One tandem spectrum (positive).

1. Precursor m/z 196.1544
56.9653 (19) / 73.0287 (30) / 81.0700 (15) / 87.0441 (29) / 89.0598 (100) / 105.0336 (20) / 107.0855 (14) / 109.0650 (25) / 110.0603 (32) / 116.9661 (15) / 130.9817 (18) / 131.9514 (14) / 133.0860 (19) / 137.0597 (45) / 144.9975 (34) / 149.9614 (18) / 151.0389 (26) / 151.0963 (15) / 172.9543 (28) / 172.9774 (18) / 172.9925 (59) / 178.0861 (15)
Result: [M+NH4]+ of C8H18O4; a weak lead is 2-[2-(2-Ethoxyethoxy)ethoxy]ethanol, CCOCCOCCOCCO or something close to it. Some main peaks are unassigned, so the spectrum may be mixed. Retention 26 s.

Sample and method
Species: Homo sapiens
Acquired on: Q Exactive
Time: day 7
Material: arm skin swab
Method: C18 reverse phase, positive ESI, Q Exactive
Extract: ethanol-water (9:1)
